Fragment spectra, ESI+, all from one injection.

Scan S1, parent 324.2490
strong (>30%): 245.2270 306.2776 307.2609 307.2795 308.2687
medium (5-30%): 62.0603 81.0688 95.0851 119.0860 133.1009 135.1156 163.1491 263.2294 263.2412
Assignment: Small ions: 163.1491 C12H19+, 119.0860 C9H11+, 95.0851 C7H11+, 62.0603 C2H8NO+. Observed at 6.4 min.

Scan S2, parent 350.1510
strong (>30%): 195.0552 [C12H7N2O+] 251.1172 279.1133 [C17H15N2O2+ (C3H5NO lost)]
medium (5-30%): 167.0611 [C11H7N2+] 196.0601 236.0953 237.1032 [C15H13N2O+] 252.1187 269.1273 280.1146 297.1194 332.1783
Assignment: Best ion formula, uncertain: C20H20N3O3+. Estimated probability 0.63. Observed at 6.4 min.
Ranked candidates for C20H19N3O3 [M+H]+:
CC(C)=CCc1cc2[nH]c3c(C(=O)C4=NCCO4)nccc3c2cc1O (in silico), p=11%
other, p=89%

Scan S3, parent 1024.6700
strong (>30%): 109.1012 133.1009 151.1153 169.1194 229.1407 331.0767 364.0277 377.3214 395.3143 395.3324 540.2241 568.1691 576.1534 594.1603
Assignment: Small ions: 133.1009 C10H13+, 109.1012 C8H13+. Observed at 6.4 min.

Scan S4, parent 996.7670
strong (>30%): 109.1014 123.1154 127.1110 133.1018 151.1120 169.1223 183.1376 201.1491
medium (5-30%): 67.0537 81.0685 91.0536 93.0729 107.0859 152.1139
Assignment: Small ions: 151.1120 C10H15O+, 133.1018 C10H13+, 109.1014 C8H13+, 107.0859 C8H11+, 67.0537 C5H7+. Observed at 6.5 min.

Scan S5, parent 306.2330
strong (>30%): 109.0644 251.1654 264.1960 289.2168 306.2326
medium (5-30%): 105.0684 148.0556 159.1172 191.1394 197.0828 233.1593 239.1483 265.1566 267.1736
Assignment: Unassigned. Observed at 6.5 min.

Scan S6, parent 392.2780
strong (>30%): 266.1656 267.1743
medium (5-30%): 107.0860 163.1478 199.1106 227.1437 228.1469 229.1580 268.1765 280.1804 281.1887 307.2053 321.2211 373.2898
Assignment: Small ions: 163.1478 C12H19+, 107.0860 C8H11+. Observed at 6.5 min.

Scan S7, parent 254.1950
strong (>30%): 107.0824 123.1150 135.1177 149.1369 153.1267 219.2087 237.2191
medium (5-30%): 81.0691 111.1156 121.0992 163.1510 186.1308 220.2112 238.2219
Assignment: Small ions: 135.1177 C10H15+. Observed at 6.5 min.

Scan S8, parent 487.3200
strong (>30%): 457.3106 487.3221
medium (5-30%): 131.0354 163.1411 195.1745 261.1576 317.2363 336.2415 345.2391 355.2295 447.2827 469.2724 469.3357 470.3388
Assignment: Precursor loses CH2O to 457.3106. Observed at 6.5 min.

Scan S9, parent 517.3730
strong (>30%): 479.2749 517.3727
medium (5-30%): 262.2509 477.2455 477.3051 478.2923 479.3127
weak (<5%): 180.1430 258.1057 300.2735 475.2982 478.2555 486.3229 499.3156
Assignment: Best ion formula, uncertain: C26H54NaO8+. Another ion of the same compound would help confirm this. Observed at 6.6 min.

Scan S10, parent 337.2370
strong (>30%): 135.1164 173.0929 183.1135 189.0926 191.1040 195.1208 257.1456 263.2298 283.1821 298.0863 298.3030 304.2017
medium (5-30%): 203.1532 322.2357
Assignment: Best ion formula, uncertain: C20H33O4+. A better scan would help confirm this. Observed at 6.6 min.

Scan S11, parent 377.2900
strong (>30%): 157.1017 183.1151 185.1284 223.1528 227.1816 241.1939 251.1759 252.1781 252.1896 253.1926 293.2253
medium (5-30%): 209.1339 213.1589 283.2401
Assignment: Small ions: 157.1017 C12H13+. Observed at 6.7 min.

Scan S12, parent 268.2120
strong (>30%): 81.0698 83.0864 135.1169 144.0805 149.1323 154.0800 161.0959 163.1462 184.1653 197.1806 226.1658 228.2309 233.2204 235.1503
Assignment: Precursor loses C3H6 to 226.1658. Small ions: 83.0864 C6H11+. Observed at 6.7 min.

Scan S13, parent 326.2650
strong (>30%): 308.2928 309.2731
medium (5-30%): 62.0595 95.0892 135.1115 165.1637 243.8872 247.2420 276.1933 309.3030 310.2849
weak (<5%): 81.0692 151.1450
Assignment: Small ions: 62.0595 C2H8NO+. Observed at 6.8 min.

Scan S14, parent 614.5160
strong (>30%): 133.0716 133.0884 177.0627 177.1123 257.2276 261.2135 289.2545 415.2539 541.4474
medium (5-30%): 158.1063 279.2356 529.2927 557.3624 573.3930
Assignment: Unknown. Observed at 6.8 min.

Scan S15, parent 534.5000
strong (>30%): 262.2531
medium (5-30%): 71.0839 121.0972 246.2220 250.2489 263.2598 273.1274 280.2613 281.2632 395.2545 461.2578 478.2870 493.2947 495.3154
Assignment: Small ions: 121.0972 C4H13N2O2+. Candidate ion formulas, none certain: C33H64N3O2+ (28% of fragment height). Observed at 6.8 min.

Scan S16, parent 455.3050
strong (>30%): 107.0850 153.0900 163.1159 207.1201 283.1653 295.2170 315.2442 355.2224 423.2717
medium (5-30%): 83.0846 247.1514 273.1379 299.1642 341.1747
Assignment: Small ions: 107.0850 C8H11+. Observed at 6.9 min.

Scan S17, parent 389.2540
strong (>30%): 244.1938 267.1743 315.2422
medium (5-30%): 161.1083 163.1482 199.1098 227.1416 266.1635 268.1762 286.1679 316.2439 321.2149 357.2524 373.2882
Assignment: Small ions: 163.1482 C12H19+, 161.1083 C10H13N2+. Observed at 6.9 min.

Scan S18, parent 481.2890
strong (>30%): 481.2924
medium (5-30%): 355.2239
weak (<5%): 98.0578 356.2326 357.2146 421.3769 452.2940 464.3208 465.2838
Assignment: Candidate ion formulas, none certain: C23H42N2NaO7+ (66% of fragment height). Observed at 6.9 min.

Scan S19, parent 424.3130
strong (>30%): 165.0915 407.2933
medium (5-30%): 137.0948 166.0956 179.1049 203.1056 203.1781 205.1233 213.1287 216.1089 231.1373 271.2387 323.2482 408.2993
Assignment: Unassigned. Observed at 6.9 min.

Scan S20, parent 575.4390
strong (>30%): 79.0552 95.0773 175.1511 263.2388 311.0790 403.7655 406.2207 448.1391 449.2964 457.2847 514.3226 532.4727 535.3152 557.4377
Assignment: Small ions: 79.0552 C6H7+. Observed at 6.9 min.

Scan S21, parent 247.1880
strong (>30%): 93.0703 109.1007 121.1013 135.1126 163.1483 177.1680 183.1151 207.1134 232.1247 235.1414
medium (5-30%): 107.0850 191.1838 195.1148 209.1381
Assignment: No confident match or formula. Observed at 7.0 min.

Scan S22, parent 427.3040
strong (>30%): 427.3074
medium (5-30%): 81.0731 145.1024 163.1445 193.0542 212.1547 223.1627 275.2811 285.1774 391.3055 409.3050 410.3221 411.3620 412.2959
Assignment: Small ions: 163.1445 C7H19N2O2+. Observed at 7.0 min.

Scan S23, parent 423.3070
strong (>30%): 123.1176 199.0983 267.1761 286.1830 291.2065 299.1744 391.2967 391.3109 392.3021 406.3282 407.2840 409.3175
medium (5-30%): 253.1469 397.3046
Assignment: Small ions: 123.1176 C9H15+. Observed at 7.0 min.

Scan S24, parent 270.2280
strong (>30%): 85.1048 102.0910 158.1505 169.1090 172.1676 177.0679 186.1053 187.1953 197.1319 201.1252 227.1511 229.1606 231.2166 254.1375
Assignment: Unassigned. Observed at 7.1 min.

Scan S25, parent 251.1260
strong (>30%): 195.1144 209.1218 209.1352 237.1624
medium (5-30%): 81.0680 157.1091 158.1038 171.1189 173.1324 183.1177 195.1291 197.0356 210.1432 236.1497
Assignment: Small ions: 173.1324 C13H17+. Observed at 7.1 min.

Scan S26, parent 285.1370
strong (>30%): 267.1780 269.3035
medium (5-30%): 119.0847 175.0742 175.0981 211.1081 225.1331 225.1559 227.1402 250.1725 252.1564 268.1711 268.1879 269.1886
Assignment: No confident match or formula. Observed at 7.2 min.

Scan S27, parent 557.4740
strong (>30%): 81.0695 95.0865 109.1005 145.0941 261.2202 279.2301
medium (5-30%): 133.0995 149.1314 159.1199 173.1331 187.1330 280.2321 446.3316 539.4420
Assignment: Small ions: 173.1331 C13H17+, 95.0865 C7H11+, 81.0695 C6H9+. Observed at 7.2 min.

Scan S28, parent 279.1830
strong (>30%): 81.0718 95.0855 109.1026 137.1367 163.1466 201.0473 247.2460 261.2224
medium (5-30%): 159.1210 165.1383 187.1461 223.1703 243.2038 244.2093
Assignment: Small ions: 165.1383 C10H17N2+, 95.0855 C7H11+. Observed at 7.2 min.

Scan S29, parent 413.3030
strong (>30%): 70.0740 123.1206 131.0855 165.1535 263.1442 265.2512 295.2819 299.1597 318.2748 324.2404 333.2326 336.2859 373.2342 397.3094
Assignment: Small ions: 131.0855 C10H11+. Observed at 7.2 min.

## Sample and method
Sample origin: Lecanicillium psalliotae
Mass spectrometer: Xevo TQ MS
Strain: H35
Medium: brown rice
Data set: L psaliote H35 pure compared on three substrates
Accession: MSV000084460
